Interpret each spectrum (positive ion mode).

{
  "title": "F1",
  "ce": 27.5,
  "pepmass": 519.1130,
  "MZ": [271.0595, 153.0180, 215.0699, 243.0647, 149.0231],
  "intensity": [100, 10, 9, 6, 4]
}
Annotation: Likely O=C(O)CC(=O)OCC1OC(Oc2cc(O)c3c(=O)cc(-c4ccc(O)cc4)oc3c2)C(O)C(O)C1O or a close isomer (C24H22O13, [M+H]+). (p = 0.82).

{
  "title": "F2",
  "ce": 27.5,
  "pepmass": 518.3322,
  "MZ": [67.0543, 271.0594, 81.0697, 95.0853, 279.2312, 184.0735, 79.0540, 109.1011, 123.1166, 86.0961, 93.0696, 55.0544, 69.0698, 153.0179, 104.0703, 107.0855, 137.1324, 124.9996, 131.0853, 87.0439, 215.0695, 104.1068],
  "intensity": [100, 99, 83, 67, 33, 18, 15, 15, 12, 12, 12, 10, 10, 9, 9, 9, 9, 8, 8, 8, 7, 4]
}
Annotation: Low-mass fragments fit 95.0853 C7H11+, 81.0697 C6H9+, 67.0543 C5H7+. No formula scored well. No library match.

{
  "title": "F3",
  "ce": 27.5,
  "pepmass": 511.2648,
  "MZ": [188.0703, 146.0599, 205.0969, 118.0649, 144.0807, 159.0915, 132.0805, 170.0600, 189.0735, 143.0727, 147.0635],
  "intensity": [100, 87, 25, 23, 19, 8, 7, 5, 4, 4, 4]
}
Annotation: Low-mass fragments fit 159.0915 C10H11N2+, 144.0807 C10H10N+, 118.0649 C8H8N+. Tentative formulas, best first: C25H39N2O9+, score 0.61. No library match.

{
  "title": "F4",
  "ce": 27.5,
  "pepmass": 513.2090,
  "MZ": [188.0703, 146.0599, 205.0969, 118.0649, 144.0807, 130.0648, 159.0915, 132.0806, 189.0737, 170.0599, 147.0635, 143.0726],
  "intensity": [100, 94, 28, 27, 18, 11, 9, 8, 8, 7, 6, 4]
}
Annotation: Low-mass fragments fit 144.0807 C10H10N+, 130.0648 C9H8N+, 118.0649 C8H8N+. Tentative formulas, best first: C24H29N6O7+, score 0.18. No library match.

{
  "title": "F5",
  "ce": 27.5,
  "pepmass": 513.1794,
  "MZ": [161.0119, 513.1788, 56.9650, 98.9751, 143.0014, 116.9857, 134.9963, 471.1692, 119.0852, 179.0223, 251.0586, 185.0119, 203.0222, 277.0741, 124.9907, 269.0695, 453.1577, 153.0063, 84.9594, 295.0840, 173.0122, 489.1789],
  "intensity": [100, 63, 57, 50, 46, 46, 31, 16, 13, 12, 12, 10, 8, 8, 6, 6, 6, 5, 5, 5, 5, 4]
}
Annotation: Neutral losses: C2H2O to 471.1692. Low-mass fragments fit 119.0852 C9H11+. No formula scored well. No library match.

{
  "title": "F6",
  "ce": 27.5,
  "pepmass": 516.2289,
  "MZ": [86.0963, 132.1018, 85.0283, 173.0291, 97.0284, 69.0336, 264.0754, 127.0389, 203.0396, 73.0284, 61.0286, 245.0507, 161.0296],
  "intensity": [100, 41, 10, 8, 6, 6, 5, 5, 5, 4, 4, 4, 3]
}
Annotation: Tentative composition C20H38NO14+. (p = 0.82).

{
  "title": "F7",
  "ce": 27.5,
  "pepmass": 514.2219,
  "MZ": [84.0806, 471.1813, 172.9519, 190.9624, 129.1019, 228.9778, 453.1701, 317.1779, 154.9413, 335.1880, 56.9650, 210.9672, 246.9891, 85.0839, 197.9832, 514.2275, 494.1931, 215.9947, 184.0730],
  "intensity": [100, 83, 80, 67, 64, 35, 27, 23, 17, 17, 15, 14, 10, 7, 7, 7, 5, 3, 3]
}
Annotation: Low-mass fragments fit 129.1019 C6H13N2O+, 84.0806 C5H10N+. Possible markers: 84.0806 (lysine or pipecolate immonium). No formula scored well. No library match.

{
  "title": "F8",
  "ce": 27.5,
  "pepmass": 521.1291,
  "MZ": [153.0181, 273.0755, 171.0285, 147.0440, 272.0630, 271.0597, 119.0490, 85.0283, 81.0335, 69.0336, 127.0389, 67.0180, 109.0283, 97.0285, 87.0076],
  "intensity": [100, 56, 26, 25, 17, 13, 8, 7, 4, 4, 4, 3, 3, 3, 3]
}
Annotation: [M+H]+ of C24H24O13; a weak lead is O=C(O)CC(=O)OCC1OC(Oc2cc(O)c3c(c2)OC(c2ccc(O)cc2)CC3=O)C(O)C(O)C1O or something close to it. Likely class: Flavonoids. (p = 0.52).
Ranked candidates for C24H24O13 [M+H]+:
  O=C(O)CC(=O)OCC1OC(Oc2cc(O)c3c(c2)OC(c2ccc(O)cc2)CC3=O)C(O)C(O)C1O: 18%
  other: 82%

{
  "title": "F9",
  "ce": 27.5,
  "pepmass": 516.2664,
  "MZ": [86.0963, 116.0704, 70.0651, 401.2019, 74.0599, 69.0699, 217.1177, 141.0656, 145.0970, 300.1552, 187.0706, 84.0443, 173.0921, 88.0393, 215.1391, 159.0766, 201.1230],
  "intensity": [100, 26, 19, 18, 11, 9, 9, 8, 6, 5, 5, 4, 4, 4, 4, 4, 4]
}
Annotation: Likely formula C22H37N5O9 ([M+H]+, ion C22H38N5O9+). (p = 0.73).

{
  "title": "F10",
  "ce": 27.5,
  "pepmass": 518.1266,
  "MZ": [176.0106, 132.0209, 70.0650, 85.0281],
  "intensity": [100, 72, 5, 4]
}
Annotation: Tentative formulas, best first: C22H25NNaO12+, score 0.51; C28H24NO7S+, score 0.17. If right, neutral C22H25NO12, [M+Na]+. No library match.

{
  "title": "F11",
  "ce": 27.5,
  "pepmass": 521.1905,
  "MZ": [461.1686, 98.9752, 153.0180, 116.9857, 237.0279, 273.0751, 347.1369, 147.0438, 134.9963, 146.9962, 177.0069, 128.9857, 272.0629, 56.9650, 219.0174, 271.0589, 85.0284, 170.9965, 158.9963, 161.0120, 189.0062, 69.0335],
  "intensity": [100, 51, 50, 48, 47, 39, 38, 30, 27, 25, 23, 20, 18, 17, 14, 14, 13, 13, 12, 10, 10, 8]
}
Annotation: Neutral losses: C2H4O2 to 461.1686. Low-mass fragments fit 85.0284 C4H5O2+, 69.0335 C4H5O+. No formula scored well. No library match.

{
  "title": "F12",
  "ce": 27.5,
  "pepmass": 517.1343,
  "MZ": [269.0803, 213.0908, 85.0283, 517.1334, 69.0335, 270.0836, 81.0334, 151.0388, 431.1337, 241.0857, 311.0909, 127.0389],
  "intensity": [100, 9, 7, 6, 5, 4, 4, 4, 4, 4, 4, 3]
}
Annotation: Likely 6'-Malonyl Ononin, COc1ccc(-c2coc3cc(OC4OC(COC(=O)CC(=O)O)C(O)C(O)C4O)ccc3c2=O)cc1 or a close isomer (C25H24O12, [M+H]+). Likely class: Isoflavonoids. (p = 0.77).
Ranked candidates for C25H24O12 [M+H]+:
  6'-Malonyl Ononin, COc1ccc(-c2coc3cc(OC4OC(COC(=O)CC(=O)O)C(O)C(O)C4O)ccc3c2=O)cc1: 77%
  COc1ccc(-c2coc3cc(OC4OC(CO)C(O)C(O)C4OC(=O)CC(=O)O)ccc3c2=O)cc1: 8%
  other: 15%

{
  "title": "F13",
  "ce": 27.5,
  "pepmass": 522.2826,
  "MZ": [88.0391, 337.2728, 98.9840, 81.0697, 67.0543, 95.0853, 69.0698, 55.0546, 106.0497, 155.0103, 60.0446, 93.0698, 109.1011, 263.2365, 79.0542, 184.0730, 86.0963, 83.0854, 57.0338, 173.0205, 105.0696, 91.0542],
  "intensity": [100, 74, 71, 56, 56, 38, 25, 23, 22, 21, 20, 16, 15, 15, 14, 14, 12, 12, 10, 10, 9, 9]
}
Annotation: A weak lead: LPS 18:2, C24H44NO9P, [M+H]+. (p = 0.58).

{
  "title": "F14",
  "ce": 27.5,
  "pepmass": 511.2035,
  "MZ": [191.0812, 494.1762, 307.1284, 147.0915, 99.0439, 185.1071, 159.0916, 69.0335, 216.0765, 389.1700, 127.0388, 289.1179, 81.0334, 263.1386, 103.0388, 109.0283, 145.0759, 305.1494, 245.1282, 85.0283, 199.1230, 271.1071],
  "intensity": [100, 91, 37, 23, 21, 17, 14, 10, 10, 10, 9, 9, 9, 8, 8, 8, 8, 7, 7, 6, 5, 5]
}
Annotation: Neutral losses: NH3 to 494.1762. Low-mass fragments fit 159.0916 C10H11N2+, 147.0915 C9H11N2+, 99.0439 C5H7O2+. Tentative formulas, best first: C22H31N4O10+, score 0.66; C23H35N4O5S2+, score 0.21; C25H32N2NaO8+, score 0.11. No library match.

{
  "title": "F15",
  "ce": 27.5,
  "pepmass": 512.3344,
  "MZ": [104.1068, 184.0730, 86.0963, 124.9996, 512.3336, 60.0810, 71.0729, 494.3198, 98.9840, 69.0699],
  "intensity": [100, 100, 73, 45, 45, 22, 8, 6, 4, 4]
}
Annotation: A weak lead: LPC 16:0;O, C24H50NO8P, [M+H]+. (p = 0.97).

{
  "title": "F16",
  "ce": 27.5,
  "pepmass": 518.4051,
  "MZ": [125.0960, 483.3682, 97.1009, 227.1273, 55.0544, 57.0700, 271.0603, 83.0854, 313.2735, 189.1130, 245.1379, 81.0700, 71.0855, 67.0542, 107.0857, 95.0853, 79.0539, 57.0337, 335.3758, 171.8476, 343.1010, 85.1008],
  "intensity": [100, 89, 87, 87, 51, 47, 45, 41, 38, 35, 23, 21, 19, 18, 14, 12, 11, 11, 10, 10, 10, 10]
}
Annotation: Neutral losses: H2O + NH3 to 483.3682. Tentative composition C28H56NO7+.

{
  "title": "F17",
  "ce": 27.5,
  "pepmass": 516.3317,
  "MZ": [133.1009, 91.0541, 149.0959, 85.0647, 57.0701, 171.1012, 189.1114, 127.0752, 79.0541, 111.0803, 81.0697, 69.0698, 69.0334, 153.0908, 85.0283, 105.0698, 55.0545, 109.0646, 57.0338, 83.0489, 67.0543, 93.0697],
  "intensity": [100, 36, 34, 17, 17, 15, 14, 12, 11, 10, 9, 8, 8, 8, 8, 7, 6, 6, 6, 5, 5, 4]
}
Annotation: Likely formula C30H42O6 ([M+NH4]+, ion C30H46NO6+). (p = 0.75).

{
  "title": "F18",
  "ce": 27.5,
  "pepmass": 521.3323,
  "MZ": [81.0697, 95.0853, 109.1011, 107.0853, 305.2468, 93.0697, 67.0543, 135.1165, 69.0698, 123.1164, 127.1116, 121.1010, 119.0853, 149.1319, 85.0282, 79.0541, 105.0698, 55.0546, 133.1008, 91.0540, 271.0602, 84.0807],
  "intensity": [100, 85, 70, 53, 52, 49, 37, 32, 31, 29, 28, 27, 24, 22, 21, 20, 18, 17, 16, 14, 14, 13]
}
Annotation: Low-mass fragments fit 109.1011 C8H13+, 95.0853 C7H11+, 81.0697 C6H9+. No formula scored well. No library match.

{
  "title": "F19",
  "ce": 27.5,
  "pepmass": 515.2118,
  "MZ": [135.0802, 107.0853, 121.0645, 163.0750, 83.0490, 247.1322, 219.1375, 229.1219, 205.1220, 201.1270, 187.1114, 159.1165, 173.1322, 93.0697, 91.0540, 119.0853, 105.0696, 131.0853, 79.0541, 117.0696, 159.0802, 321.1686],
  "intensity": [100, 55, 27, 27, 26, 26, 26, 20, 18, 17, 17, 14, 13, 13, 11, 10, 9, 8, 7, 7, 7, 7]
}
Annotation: Tentative composition C24H35O12+. (p = 0.63).

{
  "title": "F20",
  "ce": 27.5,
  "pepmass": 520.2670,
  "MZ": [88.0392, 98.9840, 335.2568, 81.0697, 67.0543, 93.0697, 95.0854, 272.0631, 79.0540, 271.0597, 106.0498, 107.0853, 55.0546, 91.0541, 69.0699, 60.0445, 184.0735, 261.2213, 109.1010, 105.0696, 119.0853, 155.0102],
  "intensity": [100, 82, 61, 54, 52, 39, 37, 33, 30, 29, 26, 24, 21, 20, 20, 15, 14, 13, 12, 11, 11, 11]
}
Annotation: Likely the lipid LPS 18:3 (C24H42NO9P, [M+H]+). (p = 0.75).

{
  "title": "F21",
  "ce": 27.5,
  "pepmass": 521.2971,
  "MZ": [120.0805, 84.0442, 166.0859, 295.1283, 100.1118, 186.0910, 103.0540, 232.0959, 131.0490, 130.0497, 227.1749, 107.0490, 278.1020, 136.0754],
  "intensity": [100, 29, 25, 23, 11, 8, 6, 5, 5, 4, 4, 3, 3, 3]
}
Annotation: Tentative composition C26H41N4O7+. (p = 0.51).

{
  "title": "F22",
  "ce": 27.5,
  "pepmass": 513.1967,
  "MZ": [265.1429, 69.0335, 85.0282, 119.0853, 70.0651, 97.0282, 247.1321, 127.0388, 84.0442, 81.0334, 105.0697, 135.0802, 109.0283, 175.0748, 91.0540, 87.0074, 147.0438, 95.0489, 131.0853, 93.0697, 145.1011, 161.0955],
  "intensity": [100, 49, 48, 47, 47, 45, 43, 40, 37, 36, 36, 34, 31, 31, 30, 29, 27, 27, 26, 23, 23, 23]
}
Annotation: Low-mass fragments fit 119.0853 C9H11+, 85.0282 C4H5O2+, 69.0335 C4H5O+. No formula scored well. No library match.

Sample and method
Source given for the study: Glycine max
Acquired on: Q Exactive
Study: Reference metabolome of Glycine max, several tissues, redundant spectra removed
